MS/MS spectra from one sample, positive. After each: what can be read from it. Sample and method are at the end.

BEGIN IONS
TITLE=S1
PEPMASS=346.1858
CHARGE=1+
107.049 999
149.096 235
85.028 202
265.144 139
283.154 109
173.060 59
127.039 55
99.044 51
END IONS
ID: [M+NH4]+ of C16H24O7; a weak lead is Rhododendrin, CC(CCc1ccc(O)cc1)OC1OC(CO)C(O)C(O)C1O or something close to it. RT 2.5 min.
Candidates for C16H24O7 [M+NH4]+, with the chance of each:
57% Rhododendrin, CC(CCc1ccc(O)cc1)OC1OC(CO)C(O)C(O)C1O
12% CC(O)CCc1ccc(OC2OC(CO)C(O)C(O)C2O)cc1
31% not listed
Peak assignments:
283.154 C15H23O5+ loss of CH5NO2
265.144 C15H21O4+ loss of CH7NO3
173.060 C11H9O2+
149.096 C10H13O+
127.039 C6H7O3+
107.049 C7H7O+
99.044 C5H7O2+
85.028 C4H5O2+

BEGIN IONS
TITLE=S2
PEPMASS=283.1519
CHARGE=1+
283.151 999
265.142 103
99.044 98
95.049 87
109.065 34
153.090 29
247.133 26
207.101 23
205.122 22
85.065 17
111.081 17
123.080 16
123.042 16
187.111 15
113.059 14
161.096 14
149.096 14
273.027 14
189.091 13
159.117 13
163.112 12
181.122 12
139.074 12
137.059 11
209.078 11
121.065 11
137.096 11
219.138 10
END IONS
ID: Ion formula probably C13H24NaO5+. A better scan would help confirm this. RT 2.2 min.
Peak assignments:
283.151 C13H24NaO5+ precursor
209.078 C9H14NaO4+ loss of C4H10O
205.122 C13H17O2+ loss of H7NaO3
187.111 C13H15O+ loss of H9NaO4
181.122 C11H17O2+
163.112 C11H15O+
161.096 C11H13O+
159.117 C12H15+
153.090 C9H13O2+
149.096 C10H13O+
139.074 C8H11O2+
137.096 C9H13O+
137.059 C8H9O2+
123.042 C5H8NaO2+
121.065 C8H9O+
113.059 C6H9O2+
111.081 C7H11O+
109.065 C7H9O+
99.044 C5H7O2+
95.049 C6H7O+
85.065 C5H9O+

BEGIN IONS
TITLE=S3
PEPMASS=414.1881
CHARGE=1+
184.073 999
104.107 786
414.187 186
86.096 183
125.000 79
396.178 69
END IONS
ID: Tentatively the lipid LPC 8:1;O2 (C16H32NO9P, [M+H]+). RT 2.1 min.
Peak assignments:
414.187 C16H33NO9P+ precursor
396.178 C16H31NO8P+ loss of H2O
184.073 C5H15NO4P+
125.000 C2H6O4P+
104.107 C5H14NO+
86.096 C5H12N+

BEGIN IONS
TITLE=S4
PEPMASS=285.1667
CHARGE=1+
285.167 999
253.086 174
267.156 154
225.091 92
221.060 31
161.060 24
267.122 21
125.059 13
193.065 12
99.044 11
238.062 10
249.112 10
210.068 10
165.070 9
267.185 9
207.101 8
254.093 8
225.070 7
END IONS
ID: Neutral losses: H2O to 267.156. No formula scored well. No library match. RT 2.0 min.

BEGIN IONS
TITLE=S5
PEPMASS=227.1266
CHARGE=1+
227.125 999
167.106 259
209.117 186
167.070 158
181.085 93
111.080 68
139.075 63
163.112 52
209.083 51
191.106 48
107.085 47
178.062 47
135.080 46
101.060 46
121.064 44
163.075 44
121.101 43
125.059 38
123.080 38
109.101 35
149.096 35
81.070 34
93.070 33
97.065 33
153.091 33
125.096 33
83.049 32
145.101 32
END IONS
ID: Neutral losses: H2O to 209.117, C2H6O to 181.085, C2H4O2 to 167.106, CH2O2 + H2O to 163.112. By mass alone: 163.112 C11H15O+, 149.096 C10H13O+, 125.059 C7H9O2+, 121.064 C8H9O+, 111.080 C7H11O+, 109.101 C8H13+, 107.085 C8H11+, 101.060 C5H9O2+, 97.065 C6H9O+, 93.070 C7H9+, 83.049 C5H7O+, 81.070 C6H9+. No formula scored well. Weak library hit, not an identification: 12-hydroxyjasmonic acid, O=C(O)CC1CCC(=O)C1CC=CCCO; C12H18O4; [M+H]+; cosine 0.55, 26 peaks. RT 2.0 min.

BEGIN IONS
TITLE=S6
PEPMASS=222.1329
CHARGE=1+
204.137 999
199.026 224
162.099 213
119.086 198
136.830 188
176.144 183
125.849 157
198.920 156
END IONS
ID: Ion formula probably C9H20NO5+. Another ion of the same compound would help confirm this. RT 2.4 min.

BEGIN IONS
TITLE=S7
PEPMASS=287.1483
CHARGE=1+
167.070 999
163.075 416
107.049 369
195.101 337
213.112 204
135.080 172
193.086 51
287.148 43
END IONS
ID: Tentatively COc1cc(CCCO)cc(OC)c1OC(CO)CO (C14H22O6, [M+H]+). Class: Benzene and substituted derivatives. RT 2.4 min.
Candidates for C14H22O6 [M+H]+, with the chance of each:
67% COc1cc(CCCO)cc(OC)c1OC(CO)CO
33% not listed
Peak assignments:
287.148 C14H23O6+ precursor
213.112 C11H17O4+ loss of C3H6O2
195.101 C11H15O3+ loss of C3H8O3
193.086 C11H13O3+ loss of C3H10O3
167.070 C9H11O3+
107.049 C7H7O+

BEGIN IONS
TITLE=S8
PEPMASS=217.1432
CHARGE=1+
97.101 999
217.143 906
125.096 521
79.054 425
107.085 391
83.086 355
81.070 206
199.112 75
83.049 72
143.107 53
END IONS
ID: Tentatively the lipid MG 8:0;O (C11H22O5, [M+H-H2O]+). RT 2.5 min.
Peak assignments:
217.143 C11H21O4+ precursor
143.107 C8H15O2+ loss of C3H6O2
107.085 C8H11+
97.101 C7H13+
83.086 C6H11+
83.049 C5H7O+
81.070 C6H9+
79.054 C6H7+

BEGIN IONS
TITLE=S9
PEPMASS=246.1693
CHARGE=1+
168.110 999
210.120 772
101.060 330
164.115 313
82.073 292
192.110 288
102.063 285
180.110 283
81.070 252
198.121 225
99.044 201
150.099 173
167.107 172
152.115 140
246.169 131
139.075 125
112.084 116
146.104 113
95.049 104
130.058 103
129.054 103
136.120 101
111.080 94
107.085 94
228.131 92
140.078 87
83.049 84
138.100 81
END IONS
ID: C12H24NO4+; most likely C12H20O4 as [M+NH4]+. No structure assigned. Much of the strong signal is not assigned to this ion. RT 2.3 min.

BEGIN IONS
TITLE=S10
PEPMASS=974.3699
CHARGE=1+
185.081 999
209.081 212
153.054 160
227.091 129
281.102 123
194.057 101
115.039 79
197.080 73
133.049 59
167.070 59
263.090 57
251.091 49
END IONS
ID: Ion formula probably C40H64NO26+. RT 2.2 min.
Peak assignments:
281.102 C14H17O6+
263.090 C14H15O5+
251.091 C13H15O5+
227.091 C11H15O5+
209.081 C11H13O4+
197.080 C10H13O4+
194.057 C10H10O4+•
185.081 C9H13O4+
167.070 C9H11O3+
153.054 C8H9O3+
133.049 C5H9O4+
115.039 C5H7O3+

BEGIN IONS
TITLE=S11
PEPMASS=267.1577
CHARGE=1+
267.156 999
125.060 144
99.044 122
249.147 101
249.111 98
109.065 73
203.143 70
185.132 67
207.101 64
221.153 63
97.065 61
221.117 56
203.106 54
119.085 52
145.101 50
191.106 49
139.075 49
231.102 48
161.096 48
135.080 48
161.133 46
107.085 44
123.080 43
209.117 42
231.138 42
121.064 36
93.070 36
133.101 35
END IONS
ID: The ion is C13H24NaO4+. A better scan would help confirm this. RT 2.6 min.
Candidates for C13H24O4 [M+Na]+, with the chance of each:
23% 6-(1-hydroxybutyl)-2,2,6-trimethyloxane-3-carboxylic acid, CCCC(O)C1(C)CCC(C(=O)O)C(C)(C)O1
8% CC(C)C(O)C1(C)CCC(C(=O)O)C(C)(C)O1
3% COC(=O)C1CCC(C)(C(C)(C)O)OC1(C)C
66% not listed
Peak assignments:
267.156 C13H24NaO4+ precursor
249.147 C13H22NaO3+ loss of H2O
161.133 C12H17+
161.096 C11H13O+
145.101 C11H13+
139.075 C8H11O2+
133.101 C10H13+
125.060 C7H9O2+
121.064 C8H9O+
119.085 C9H11+
109.065 C7H9O+
107.085 C8H11+
99.044 C5H7O2+
97.065 C6H9O+
93.070 C7H9+

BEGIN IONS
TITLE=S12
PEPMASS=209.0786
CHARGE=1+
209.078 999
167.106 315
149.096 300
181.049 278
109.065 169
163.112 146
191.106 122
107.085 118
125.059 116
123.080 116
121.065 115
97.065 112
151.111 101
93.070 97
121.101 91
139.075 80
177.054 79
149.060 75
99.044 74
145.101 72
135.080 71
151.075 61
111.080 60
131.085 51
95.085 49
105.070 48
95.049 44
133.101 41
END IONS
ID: By mass alone: 133.101 C10H13+, 125.059 C7H9O2+, 111.080 C7H11O+, 109.065 C7H9O+, 107.085 C8H11+, 99.044 C5H7O2+, 97.065 C6H9O+, 95.085 C7H11+, 95.049 C6H7O+, 93.070 C7H9+. No formula scored well. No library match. RT 2.3 min.

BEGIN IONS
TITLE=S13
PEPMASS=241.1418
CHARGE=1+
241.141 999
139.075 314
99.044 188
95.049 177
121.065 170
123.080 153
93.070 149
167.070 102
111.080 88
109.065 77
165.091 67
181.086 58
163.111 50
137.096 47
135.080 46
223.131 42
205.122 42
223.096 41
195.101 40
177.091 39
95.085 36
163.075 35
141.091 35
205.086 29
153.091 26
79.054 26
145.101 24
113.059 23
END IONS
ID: Neutral losses: H2O to 223.131, 2 H2O to 205.122, C2H6O to 195.101. By mass alone: 163.111 C11H15O+, 141.091 C8H13O2+, 137.096 C9H13O+, 121.065 C8H9O+, 113.059 C6H9O2+, 111.080 C7H11O+, 109.065 C7H9O+, 99.044 C5H7O2+, 95.085 C7H11+, 95.049 C6H7O+, 93.070 C7H9+, 79.054 C6H7+. No formula scored well. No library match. RT 2.0 min.

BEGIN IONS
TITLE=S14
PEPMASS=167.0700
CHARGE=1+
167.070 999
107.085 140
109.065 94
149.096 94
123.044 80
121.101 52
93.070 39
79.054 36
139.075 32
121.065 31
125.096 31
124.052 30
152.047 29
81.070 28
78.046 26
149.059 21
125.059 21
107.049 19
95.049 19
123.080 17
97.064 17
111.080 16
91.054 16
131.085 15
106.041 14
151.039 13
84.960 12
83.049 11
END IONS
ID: C9H11O3+; most likely C9H10O3 as [M+H]+. No structure assigned. RT 2.0 min.
Peak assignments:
167.070 C9H11O3+ precursor
152.047 C8H8O3+•
151.039 C8H7O3+ loss of CH4
149.059 C9H9O2+ loss of H2O
139.075 C8H11O2+ loss of CO
125.059 C7H9O2+ loss of C2H2O
124.052 C7H8O2+•
123.044 C7H7O2+ loss of C2H4O
121.065 C8H9O+ loss of CH2O2
111.080 C7H11O+ loss of C2O2
109.065 C7H9O+ loss of C2H2O2
107.049 C7H7O+ loss of C2H4O2
97.064 C6H9O+ loss of C3H2O2
95.049 C6H7O+ loss of C3H4O2
93.070 C7H9+ loss of C2H2O3
91.054 C7H7+ loss of C2H4O3
83.049 C5H7O+ loss of C4H4O2
81.070 C6H9+ loss of C3H2O3
79.054 C6H7+ loss of C3H4O3
78.046 C6H6+•

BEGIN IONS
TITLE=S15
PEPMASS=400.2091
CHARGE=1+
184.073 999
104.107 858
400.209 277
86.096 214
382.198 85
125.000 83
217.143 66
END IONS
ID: Tentatively the lipid LPC 8:0;O (C16H34NO8P, [M+H]+). RT 2.2 min.
Peak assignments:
400.209 C16H35NO8P+ precursor
382.198 C16H33NO7P+ loss of H2O
217.143 C11H21O4+
184.073 C5H15NO4P+
125.000 C2H6O4P+
104.107 C5H14NO+
86.096 C5H12N+

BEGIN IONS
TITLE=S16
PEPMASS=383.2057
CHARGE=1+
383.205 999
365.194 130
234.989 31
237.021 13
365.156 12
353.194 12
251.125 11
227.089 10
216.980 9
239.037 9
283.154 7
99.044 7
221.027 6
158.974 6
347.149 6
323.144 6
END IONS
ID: By mass alone: 99.044 C5H7O2+. Tentative formulas, best first: C14H32N4O6P+ (score 0.11, explains 42%). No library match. RT 2.5 min.

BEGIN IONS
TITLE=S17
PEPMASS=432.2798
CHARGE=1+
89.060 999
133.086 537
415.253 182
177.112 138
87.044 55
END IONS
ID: [M+NH4]+ of C18H38O10, probably Nonaethylene glycol, OCCOCCOCCOCCOCCOCCOCCOCCOCCO. Class: Organooxygen compounds. RT 2.6 min.
Candidates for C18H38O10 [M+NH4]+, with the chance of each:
88% Nonaethylene glycol, OCCOCCOCCOCCOCCOCCOCCOCCOCCO
12% not listed
Peak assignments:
415.253 C18H39O10+ loss of NH3
177.112 C8H17O4+ (*CCOCCOCCOCCO)
133.086 C6H13O3+ (*CCOCCOCCO)
89.060 C4H9O2+ (*CCOCCO)
87.044 C4H7O2+

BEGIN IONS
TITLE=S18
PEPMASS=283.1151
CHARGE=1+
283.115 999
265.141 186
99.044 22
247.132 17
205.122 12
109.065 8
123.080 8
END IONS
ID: The ion is C12H20NaO6+. A better scan would help confirm this. RT 2.4 min.

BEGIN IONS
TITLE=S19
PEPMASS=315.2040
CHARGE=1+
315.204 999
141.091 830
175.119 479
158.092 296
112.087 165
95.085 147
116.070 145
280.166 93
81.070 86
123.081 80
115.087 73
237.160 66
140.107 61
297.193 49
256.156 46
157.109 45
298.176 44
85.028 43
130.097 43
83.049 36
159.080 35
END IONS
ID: C14H27N4O4+; most likely C14H26N4O4 as [M+H]+. No structure assigned. RT 2.3 min.
Peak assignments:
315.204 C14H27N4O4+ precursor
298.176 C14H24N3O4+ loss of NH3
297.193 C14H25N4O3+ loss of H2O
280.166 C14H22N3O3+ loss of H2O + NH3
237.160 C13H21N2O2+ loss of CH6N2O2
175.119 C6H15N4O2+
159.080 C11H11O+
158.092 C6H12N3O2+
141.091 C8H13O2+
140.107 C8H14NO+
130.097 C5H12N3O+
116.070 C5H10NO2+
115.087 C5H11N2O+
112.087 C5H10N3+
95.085 C7H11+
85.028 C4H5O2+
83.049 C5H7O+
81.070 C6H9+

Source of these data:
Source given for the study: Homo sapiens
Instrument: Q Exactive
Preparation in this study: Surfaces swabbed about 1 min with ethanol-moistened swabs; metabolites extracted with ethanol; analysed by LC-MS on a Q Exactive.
Setting: house
Material: surface swab
Extract: ethanol
Project: Homechem LCMS data
Tags: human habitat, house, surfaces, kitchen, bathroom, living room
